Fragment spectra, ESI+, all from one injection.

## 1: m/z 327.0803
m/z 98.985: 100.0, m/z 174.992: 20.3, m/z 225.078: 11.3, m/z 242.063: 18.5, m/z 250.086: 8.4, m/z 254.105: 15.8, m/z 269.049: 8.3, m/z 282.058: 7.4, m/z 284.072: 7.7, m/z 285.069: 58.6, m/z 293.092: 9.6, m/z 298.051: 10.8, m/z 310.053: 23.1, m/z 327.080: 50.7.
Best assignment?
Ranked ion formulas (unconfirmed): C11H16N2NaO8+ 0.33. Elutes at 261 s.

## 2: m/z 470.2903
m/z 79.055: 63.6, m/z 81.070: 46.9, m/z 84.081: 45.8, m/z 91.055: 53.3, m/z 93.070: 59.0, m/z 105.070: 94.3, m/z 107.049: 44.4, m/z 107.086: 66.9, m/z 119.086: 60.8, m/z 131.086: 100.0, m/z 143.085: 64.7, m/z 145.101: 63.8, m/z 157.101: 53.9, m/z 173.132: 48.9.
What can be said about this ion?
Tentatively CC1=CC=CC=CC(O)CC(O)C(O)C(O)C(C)C=CC=CC=CC(=O)NC(C)CC=CC=C1 or a related isomer (C28H39NO5, [M+H]+). Elutes at 321 s.
Peaks: m/z 79.055 C6H7+; m/z 81.070 C6H9+; m/z 84.081 C5H10N+; m/z 91.055 C7H7+; m/z 93.070 C7H9+; m/z 105.070 C8H9+; m/z 107.049 C7H7O+; m/z 107.086 C8H11+; m/z 119.086 C9H11+; m/z 131.086 C10H11+; m/z 143.085 C11H11+; m/z 145.101 C11H13+; m/z 157.101 C12H13+; m/z 173.132 C13H17+

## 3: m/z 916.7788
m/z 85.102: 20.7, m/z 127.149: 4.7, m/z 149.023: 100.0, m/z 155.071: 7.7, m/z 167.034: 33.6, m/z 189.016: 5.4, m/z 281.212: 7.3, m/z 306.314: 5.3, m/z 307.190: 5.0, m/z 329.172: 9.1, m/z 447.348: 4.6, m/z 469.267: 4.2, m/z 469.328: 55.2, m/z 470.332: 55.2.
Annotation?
Small ions: 155.071 C8H11O3+, 85.102 C6H13+. Elutes at 434 s.

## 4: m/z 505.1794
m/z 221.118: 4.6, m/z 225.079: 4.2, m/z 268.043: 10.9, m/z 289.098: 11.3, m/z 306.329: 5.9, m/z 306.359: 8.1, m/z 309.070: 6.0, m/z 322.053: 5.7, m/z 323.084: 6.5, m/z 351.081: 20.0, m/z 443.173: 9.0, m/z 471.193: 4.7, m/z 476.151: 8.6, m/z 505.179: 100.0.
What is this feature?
Precursor loses H2S to 471.193. Ranked ion formulas (unconfirmed): C28H29N2O5S+ 0.22. Elutes at 412 s.

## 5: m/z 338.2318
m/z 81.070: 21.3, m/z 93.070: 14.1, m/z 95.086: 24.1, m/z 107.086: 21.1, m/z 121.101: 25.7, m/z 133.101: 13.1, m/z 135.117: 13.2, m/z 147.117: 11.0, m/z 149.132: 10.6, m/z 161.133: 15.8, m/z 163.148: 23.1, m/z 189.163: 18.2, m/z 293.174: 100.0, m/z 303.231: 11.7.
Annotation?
Tentative composition C19H32NO4+. Elutes at 404 s.
Peaks: m/z 81.070 C6H9+; m/z 93.070 C7H9+; m/z 95.086 C7H11+; m/z 107.086 C8H11+; m/z 121.101 C9H13+; m/z 133.101 C10H13+; m/z 135.117 C10H15+; m/z 147.117 C11H15+ loss of C8H17NO4; m/z 149.132 C11H17+ loss of C8H15NO4; m/z 161.133 C12H17+ loss of C7H15NO4; m/z 163.148 C12H19+ loss of C7H13NO4; m/z 189.163 C14H21+ loss of C5H11NO4; m/z 293.174 C17H25O4+ loss of C2H7N

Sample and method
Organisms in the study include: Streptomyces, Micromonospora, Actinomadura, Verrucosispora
MS platform: Q Exactive
Study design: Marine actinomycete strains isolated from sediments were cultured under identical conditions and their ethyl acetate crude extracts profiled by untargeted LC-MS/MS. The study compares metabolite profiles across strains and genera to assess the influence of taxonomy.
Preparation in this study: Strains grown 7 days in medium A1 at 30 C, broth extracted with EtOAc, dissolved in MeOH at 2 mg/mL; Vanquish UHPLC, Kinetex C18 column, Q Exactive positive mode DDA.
Method: Q Exactive, C18, positive mode
Medium: medium A1
Extract: ethyl acetate
Time: 7 days
Strain: PTE-082
Material: bacterial culture crude extract
Data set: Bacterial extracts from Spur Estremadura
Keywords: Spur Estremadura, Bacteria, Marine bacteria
